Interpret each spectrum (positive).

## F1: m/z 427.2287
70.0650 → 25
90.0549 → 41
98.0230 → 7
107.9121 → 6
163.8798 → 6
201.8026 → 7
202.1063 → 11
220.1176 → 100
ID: Fragments with one fitting formula: 98.0230 C4H4NO2+, 90.0549 C3H8NO2+, 70.0650 C4H8N+. Ranked ion formulas (unconfirmed): C17H35N2O10+ 0.09. Observed at 176 s.

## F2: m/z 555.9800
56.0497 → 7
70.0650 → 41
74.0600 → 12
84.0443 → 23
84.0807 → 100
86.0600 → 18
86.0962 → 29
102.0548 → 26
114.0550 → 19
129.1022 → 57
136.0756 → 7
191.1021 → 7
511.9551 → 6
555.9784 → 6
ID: Fragments with one fitting formula: 136.0756 C8H10NO+, 129.1022 C6H13N2O+, 114.0550 C5H8NO2+, 102.0548 C4H8NO2+, 86.0962 C5H12N+, 86.0600 C4H8NO+, 84.0807 C5H10N+, 84.0443 C4H6NO+, 74.0600 C3H8NO+, 70.0650 C4H8N+, 56.0497 C3H6N+. Observed at 211 s.

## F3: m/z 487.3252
69.0699 → 7 = C5H9+
70.0650 → 44 = C4H8N+
72.0807 → 28 = C4H10N+
84.0446 → 7 = C4H6NO+
84.0807 → 78 = C5H10N+
86.0963 → 86 = C5H12N+
129.1020 → 100 = C6H13N2O+
157.0973 → 7 = C7H13N2O2+
173.7998 → 6
201.1234 → 7 = C9H17N2O3+
218.1501 → 16 = C9H20N3O3+
242.1868 → 12 = C12H24N3O2+
331.2332 → 10 = C15H31N4O4+
487.3243 → 57 = precursor
ID: Tentative composition C22H43N6O6+. (p = 0.54). Observed at 193 s.

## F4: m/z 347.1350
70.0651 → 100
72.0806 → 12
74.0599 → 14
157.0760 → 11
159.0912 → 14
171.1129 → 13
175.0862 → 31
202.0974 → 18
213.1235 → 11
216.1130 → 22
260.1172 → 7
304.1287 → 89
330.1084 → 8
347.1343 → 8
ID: Mass differences fit HNCO to 304.1287. Ranked ion formulas (unconfirmed): C16H19N4O5+ 0.53. Top candidate: [M+H]+ of C16H18N4O5. If C16H19N4O5+: assigned ions: 330.1084 C16H16N3O5+, 304.1287 C15H18N3O4+, 216.1130 C12H14N3O+, 202.0974 C11H12N3O+, 175.0862 C10H11N2O+, 171.1129 C8H15N2O2+, 159.0912 C10H11N2+, 157.0760 C10H9N2+, 74.0599 C3H8NO+, 72.0806 C4H10N+, 70.0651 C4H8N+. Observed at 195 s.

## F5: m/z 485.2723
55.0544 → 8 = C4H7+
70.0651 → 100 = C4H8N+
72.0807 → 79 = C4H10N+
84.0442 → 24 = C4H6NO+
101.0709 → 17 = C4H9N2O+
141.1019 → 22 = C7H13N2O+
169.0970 → 18 = C8H13N2O2+
200.1027 → 9 = C8H14N3O3+
201.0861 → 6 = C8H13N2O4+
240.1343 → 12 = C11H18N3O3+
258.1446 → 45 = C11H20N3O4+
268.1288 → 6 = C12H18N3O4+
285.1550 → 6 = C12H21N4O4+
396.1877 → 8 = C17H26N5O6+ loss of C4H11NO
ID: C21H37N6O7+; most likely C21H36N6O7 as [M+H]+. No structure assigned. (p = 0.85). Observed at 199 s.
Ranked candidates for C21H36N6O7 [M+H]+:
  CC(NC(=O)C(C)NC(=O)C1CCCN1C(=O)C(CCC(N)=O)NC(=O)C(N)C(C)C)C(=O)O (in silico) (0.18)
  not listed (0.82)

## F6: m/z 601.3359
70.0651 → 100 = C4H8N+
72.0807 → 7 = C4H10N+
84.0445 → 8 = C4H6NO+
84.0809 → 14 = C5H10N+
86.0963 → 15 = C5H12N+
98.0600 → 41 = C5H8NO+
116.0705 → 11 = C5H10NO2+
126.0548 → 30 = C6H8NO2+
129.1023 → 14 = C6H13N2O+
195.1128 → 10 = C10H15N2O2+
213.1232 → 40 = C10H17N2O3+
310.1755 → 13 = C15H24N3O4+
407.2276 → 33 = C20H31N4O5+
601.3327 → 21 = precursor
ID: [M+H]+ of C30H44N6O7; probably O=C(O)C1CCCN1C(=O)C1CCCN1C(=O)C1CCCN1C(=O)C1CCCN1C(=O)C1CCCN1C(=O)C1CCCN1 or a near isomer. (p = 0.74). Observed at 203 s.
Ranked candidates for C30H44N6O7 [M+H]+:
  O=C(O)C1CCCN1C(=O)C1CCCN1C(=O)C1CCCN1C(=O)C1CCCN1C(=O)C1CCCN1C(=O)C1CCCN1 (0.74)
  not listed (0.26)

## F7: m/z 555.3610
70.0651 → 100 = C4H8N+
72.0808 → 7 = C4H10N+
84.0807 → 7 = C5H10N+
86.0962 → 10 = C5H12N+
98.0598 → 9 = C5H8NO+
112.0867 → 18 = C5H10N3+
167.1178 → 7 = C9H15N2O+
183.1491 → 11 = C10H19N2O+
192.1130 → 4 = C10H14N3O+
195.1125 → 4
209.1395 → 4 = C10H17N4O+
211.1445 → 8 = C11H19N2O2+
237.1348 → 6 = C11H17N4O2+
555.3606 → 58 = precursor
ID: C25H47N8O6+; most likely C25H46N8O6 as [M+H]+. No structure assigned. (p = 0.77). Observed at 204 s.

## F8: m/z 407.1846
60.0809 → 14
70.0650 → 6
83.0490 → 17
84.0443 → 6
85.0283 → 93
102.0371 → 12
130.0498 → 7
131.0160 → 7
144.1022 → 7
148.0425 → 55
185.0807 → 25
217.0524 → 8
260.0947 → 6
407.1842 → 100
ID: Fragments with one fitting formula: 144.1022 C7H14NO2+, 130.0498 C5H8NO3+, 85.0283 C4H5O2+, 84.0443 C4H6NO+, 83.0490 C5H7O+, 70.0650 C4H8N+, 60.0809 C3H10N+. Ranked ion formulas (unconfirmed): C17H31N2O7S+ 0.20. Observed at 195 s.

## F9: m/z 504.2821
70.0651 → 100 = C4H8N+
70.9108 → 5
84.0806 → 8 = C5H10N+
86.0963 → 9 = C5H12N+
98.0599 → 40 = C5H8NO+
116.0707 → 14 = C5H10NO2+
126.0548 → 32 = C6H8NO2+
126.0627 → 6
195.1120 → 11 = C10H15N2O2+
213.1232 → 42 = C10H17N2O3+
310.1761 → 29 = C15H24N3O4+
407.2289 → 12 = C20H31N4O5+ loss of C5H7NO
459.8297 → 6
504.2809 → 48 = precursor
ID: [M+H]+ of C25H37N5O6; probably O=C(O)C1CCCN1C(=O)C1CCCN1C(=O)C1CCCN1C(=O)C1CCCN1C(=O)C1CCCN1 or a near isomer. (p = 0.78). Observed at 192 s.
Ranked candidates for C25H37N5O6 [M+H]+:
  O=C(O)C1CCCN1C(=O)C1CCCN1C(=O)C1CCCN1C(=O)C1CCCN1C(=O)C1CCCN1 (0.78)
  not listed (0.22)

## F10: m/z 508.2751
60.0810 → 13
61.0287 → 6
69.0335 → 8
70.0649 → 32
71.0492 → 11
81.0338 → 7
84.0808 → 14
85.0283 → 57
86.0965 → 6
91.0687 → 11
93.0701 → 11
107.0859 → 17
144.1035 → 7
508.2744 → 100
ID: Ranked ion formulas (unconfirmed): C23H42NO11+ 0.81. If C23H42NO11+: assigned ions: 107.0859 C8H11+, 93.0701 C7H9+, 85.0283 C4H5O2+, 81.0338 C5H5O+, 71.0492 C4H7O+, 69.0335 C4H5O+, 61.0287 C2H5O2+. Observed at 207 s.

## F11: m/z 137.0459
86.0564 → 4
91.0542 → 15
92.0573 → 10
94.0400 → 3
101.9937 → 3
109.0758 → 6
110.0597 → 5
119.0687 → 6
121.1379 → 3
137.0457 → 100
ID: Tentative composition C5H5N4O+. Observed at 180 s.

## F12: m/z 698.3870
70.0651 → 100 = C4H8N+
84.0444 → 6 = C4H6NO+
84.0808 → 12 = C5H10N+
98.0600 → 40 = C5H8NO+
116.0703 → 10 = C5H10NO2+
126.0549 → 30 = C6H8NO2+
129.1021 → 9 = C6H13N2O+
167.1176 → 7 = C9H15N2O+
195.1128 → 17 = C10H15N2O2+
213.1232 → 37 = C10H17N2O3+
310.1762 → 23
407.2296 → 9
504.2800 → 22 = C25H38N5O6+
698.3839 → 10 = precursor
ID: [M+H]+ of C35H51N7O8; probably O=C(O)C1CCCN1C(=O)C1CCCN1C(=O)C1CCCN1C(=O)C1CCCN1C(=O)C1CCCN1C(=O)C1CCCN1C(=O)C1CCCN1 or a near isomer. Likely class: Carboxylic acids and derivatives. (p = 0.72). Observed at 209 s.
Ranked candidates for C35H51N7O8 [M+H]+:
  O=C(O)C1CCCN1C(=O)C1CCCN1C(=O)C1CCCN1C(=O)C1CCCN1C(=O)C1CCCN1C(=O)C1CCCN1C(=O)C1CCCN1 (0.72)
  not listed (0.28)

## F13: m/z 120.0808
74.0600 → 3
93.0699 → 9 = C7H9+ loss of HCN
97.0096 → 5
102.0913 → 12
103.0541 → 31 = C8H7+ loss of NH3
105.0448 → 3
120.0807 → 100 = precursor
ID: The ion is C8H10N+. This scan alone may not settle the call. (p = 0.94). Observed at 208 s.

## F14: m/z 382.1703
70.0651 → 8 = C4H8N+
84.0805 → 8 = C5H10N+
90.0548 → 62 = C3H8NO2+
91.0692 → 9
113.8715 → 7
124.0760 → 6 = C7H10NO+
178.0496 → 30 = C9H8NO3+
184.0974 → 11 = C9H14NO3+
202.1072 → 21 = C9H16NO4+
206.0447 → 46 = C10H8NO4+
220.1174 → 100 = C9H18NO5+
247.8595 → 6
264.1278 → 6
274.0383 → 7
ID: Tentatively CC(C)(COC1OC(CO)C(O)C(O)C1O)C(O)C(=O)NCCC(=O)O or a related isomer (C15H27NO10, [M+H]+). (p = 0.60). Observed at 175 s.
Ranked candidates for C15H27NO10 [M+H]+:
  CC(C)(COC1OC(CO)C(O)C(O)C1O)C(O)C(=O)NCCC(=O)O (0.11)
  not listed (0.89)

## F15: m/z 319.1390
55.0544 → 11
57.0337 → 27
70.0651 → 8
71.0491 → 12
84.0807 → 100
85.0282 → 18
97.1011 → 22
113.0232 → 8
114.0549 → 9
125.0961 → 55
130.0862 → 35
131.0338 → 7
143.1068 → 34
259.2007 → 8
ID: Mass differences fit C6H8O6 to 143.1068. Fragments with one fitting formula: 143.1068 C8H15O2+, 131.0338 C5H7O4+, 130.0862 C6H12NO2+, 125.0961 C8H13O+, 114.0549 C5H8NO2+, 113.0232 C5H5O3+, 97.1011 C7H13+, 85.0282 C4H5O2+, 84.0807 C5H10N+, 71.0491 C4H7O+, 70.0651 C4H8N+, 57.0337 C3H5O+, 55.0544 C4H7+. Observed at 204 s.

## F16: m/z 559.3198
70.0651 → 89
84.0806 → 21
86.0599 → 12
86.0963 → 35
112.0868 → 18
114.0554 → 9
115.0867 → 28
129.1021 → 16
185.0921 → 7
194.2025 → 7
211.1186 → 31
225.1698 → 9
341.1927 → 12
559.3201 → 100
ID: Fragments with one fitting formula: 129.1021 C6H13N2O+, 115.0867 C5H11N2O+, 114.0554 C5H8NO2+, 112.0868 C5H10N3+, 86.0963 C5H12N+, 86.0599 C4H8NO+, 84.0806 C5H10N+, 70.0651 C4H8N+. Observed at 207 s.

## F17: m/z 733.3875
70.0651 → 100 = C4H8N+
84.0444 → 7 = C4H6NO+
84.0805 → 8 = C5H10N+
98.0603 → 10 = C5H8NO+
116.0707 → 8 = C5H10NO2+
126.0548 → 16 = C6H8NO2+
171.1125 → 15 = C8H15N2O2+
195.1123 → 8 = C10H15N2O2+
213.1229 → 37 = C10H17N2O3+
292.9751 → 6
310.1757 → 42 = C15H24N3O4+
424.2160 → 10
521.8461 → 5
733.3889 → 11 = precursor
ID: Tentative composition C34H53N8O10+. (p = 0.52). Observed at 202 s.

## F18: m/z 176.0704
55.9347 → 23
90.9479 → 15
90.9716 → 12
93.9015 → 7
104.9505 → 7
120.9914 → 6
128.9509 → 10
130.0651 → 100 = C9H8N+ loss of CH2O2
130.1057 → 10
146.9618 → 12
148.0760 → 12 = C9H10NO+ loss of CO
158.0604 → 47 = C10H8NO+ loss of H2O
162.9750 → 6
176.0701 → 73 = precursor
ID: C10H10NO2+; most likely C10H9NO2 as [M+H]+. No structure assigned. (p = 0.78). Observed at 179 s.
Ranked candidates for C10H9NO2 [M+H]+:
  4,5-dihydro-1H-1-benzazepine-2,3-dione, O=C1CCc2ccccc2NC1=O (0.07)
  Indole-3-acetic acid, O=C(O)Cc1c[nH]c2ccccc12 (0.03)
  not listed (0.90)

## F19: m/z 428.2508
70.0651 → 100 = C4H8N+
72.0806 → 11 = C4H10N+
127.0864 → 3
136.0616 → 8 = C5H6N5+
141.1023 → 24 = C7H13N2O+
143.1173 → 6 = C7H15N2O+
169.0970 → 25 = C8H13N2O2+
171.1124 → 2
244.8305 → 2
245.0529 → 3
258.1443 → 68 = C11H20N3O4+
ID: C19H34N5O6+; most likely C19H33N5O6 as [M+H]+. No structure assigned. (p = 0.73). Observed at 191 s.
Ranked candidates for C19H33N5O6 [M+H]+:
  CC(N)C(=O)NC(C(=O)N1CCCC1C(=O)NC(C)C(=O)NC(C)C(=O)O)C(C)C (in silico) (0.10)
  not listed (0.90)

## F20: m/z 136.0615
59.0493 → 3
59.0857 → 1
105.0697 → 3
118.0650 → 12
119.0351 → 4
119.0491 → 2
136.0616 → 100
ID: Tentative composition C5H6N5+. Observed at 187 s.

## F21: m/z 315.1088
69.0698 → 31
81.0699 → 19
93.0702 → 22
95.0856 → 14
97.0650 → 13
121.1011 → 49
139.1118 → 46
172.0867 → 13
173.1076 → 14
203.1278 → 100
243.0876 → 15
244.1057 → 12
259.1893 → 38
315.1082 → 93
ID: Fragments with one fitting formula: 173.1076 C11H13N2+, 172.0867 C10H10N3+, 139.1118 C9H15O+, 121.1011 C9H13+, 97.0650 C6H9O+, 95.0856 C7H11+, 93.0702 C7H9+, 81.0699 C6H9+, 69.0698 C5H9+. Observed at 179 s.

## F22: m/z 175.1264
75.0262 → 100 = C3H7S+
86.0964 → 2
129.1022 → 17
130.1060 → 8
151.9404 → 2
175.1264 → 23 = precursor
ID: C8H19N2S+; most likely C8H18N2S as [M+H]+. No structure assigned. This scan alone may not settle the call. (p = 0.88). Observed at 189 s.

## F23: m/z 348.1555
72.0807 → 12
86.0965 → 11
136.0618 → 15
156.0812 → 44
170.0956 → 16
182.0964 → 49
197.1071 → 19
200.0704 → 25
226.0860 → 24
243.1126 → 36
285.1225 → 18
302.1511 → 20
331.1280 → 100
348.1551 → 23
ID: Mass differences fit NH3 to 331.1280, CH2O2 to 302.1511. Fragments with one fitting formula: 136.0618 C5H6N5+, 86.0965 C5H12N+, 72.0807 C4H10N+. Observed at 200 s.

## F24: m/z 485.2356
55.0544 → 10 = C4H7+
70.0651 → 88 = C4H8N+
72.0807 → 100 = C4H10N+
83.0603 → 9 = C4H7N2+
84.0443 → 32 = C4H6NO+
101.0708 → 20 = C4H9N2O+
141.1021 → 18 = C7H13N2O+
169.0972 → 15 = C8H13N2O2+
200.1030 → 9 = C8H14N3O3+
218.1134 → 9 = C8H16N3O4+
240.1336 → 14 = C11H18N3O3+
258.1443 → 43 = C11H20N3O4+
268.1291 → 9 = C12H18N3O4+
396.1863 → 9
ID: Tentative composition C23H34N4NaO6+. Another ion of the same compound would help confirm this. (p = 0.55). Observed at 199 s.

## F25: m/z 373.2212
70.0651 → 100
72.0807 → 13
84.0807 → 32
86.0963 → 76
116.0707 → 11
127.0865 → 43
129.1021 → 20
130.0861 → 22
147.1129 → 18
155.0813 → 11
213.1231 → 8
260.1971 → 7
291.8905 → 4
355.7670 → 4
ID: Fragments with one fitting formula: 155.0813 C7H11N2O2+, 147.1129 C6H15N2O2+, 130.0861 C6H12NO2+, 129.1021 C6H13N2O+, 127.0865 C6H11N2O+, 116.0707 C5H10NO2+, 86.0963 C5H12N+, 84.0807 C5H10N+, 72.0807 C4H10N+, 70.0651 C4H8N+. Observed at 193 s.

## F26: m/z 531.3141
70.0651 → 56 = C4H8N+
72.0807 → 22 = C4H10N+
84.0444 → 6 = C4H6NO+
84.0807 → 98 = C5H10N+
86.0963 → 46 = C5H12N+
112.0080 → 6
129.1021 → 100 = C6H13N2O+
143.1177 → 23 = C7H15N2O+
177.9277 → 7
226.1197 → 15 = C12H18O4+•
244.1285 → 17 = C10H18N3O4+
414.2387 → 8
421.9945 → 7
531.3144 → 62 = precursor
ID: C23H43N6O8+; most likely C23H42N6O8 as [M+H]+. No structure assigned. (p = 0.81). Observed at 196 s.
Ranked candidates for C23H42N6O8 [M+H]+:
  CC(C)CC(NC(=O)CN)C(=O)NC(CC(=O)O)C(=O)NC(CCCCN)C(=O)NC(C(=O)O)C(C)C (in silico) (0.15)
  not listed (0.85)

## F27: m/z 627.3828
70.0651 → 100 = C4H8N+
84.0807 → 57 = C5H10N+
129.1020 → 73 = C6H13N2O+
186.1228 → 24 = C8H16N3O2+
195.0757 → 19 = C9H11N2O3+
212.1024 → 16 = C9H14N3O3+
234.0874 → 6 = C11H12N3O3+
235.0711 → 7 = C11H11N2O4+
252.0973 → 12 = C11H14N3O4+
283.1760 → 14 = C13H23N4O3+
321.1563 → 7
397.2195 → 12 = C17H29N6O5+
496.2858 → 18 = C22H38N7O6+
627.3820 → 67 = precursor
ID: C28H51N8O8+; most likely C28H50N8O8 as [M+H]+. No structure assigned. (p = 0.80). Observed at 204 s.

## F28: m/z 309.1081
70.0651 → 2
92.0494 → 3
120.0443 → 89 = C7H6NO+
121.0283 → 19 = C7H5O2+
130.0502 → 3
162.0547 → 100 = C9H8NO2+ (*C(=O)c1ccc(NC(C)=O)cc1)
180.0652 → 4 = C9H10NO3+
ID: Likely 2-[(4-acetamidobenzoyl)amino]pentanedioic acid, CC(=O)Nc1ccc(C(=O)NC(CCC(=O)O)C(=O)O)cc1 (C14H16N2O6, [M+H]+). (p = 0.75). Observed at 198 s.
Ranked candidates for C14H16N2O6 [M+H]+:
  2-[(4-acetamidobenzoyl)amino]pentanedioic acid, CC(=O)Nc1ccc(C(=O)NC(CCC(=O)O)C(=O)O)cc1 (0.75)
  not listed (0.25)

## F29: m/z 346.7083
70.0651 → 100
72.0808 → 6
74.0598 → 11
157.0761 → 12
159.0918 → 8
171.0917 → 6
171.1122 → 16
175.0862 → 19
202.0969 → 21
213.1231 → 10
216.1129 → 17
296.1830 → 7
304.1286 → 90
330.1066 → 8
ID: Fragments with one fitting formula: 74.0598 C3H8NO+, 72.0808 C4H10N+, 70.0651 C4H8N+. Observed at 195 s.

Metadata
Sample origin: Mus musculus
Acquired on: Q Exactive
Sample: extract: 70% methanol; material: kidney; genotype: wild type
Title: BAAT knockout mouse metabolome
Repository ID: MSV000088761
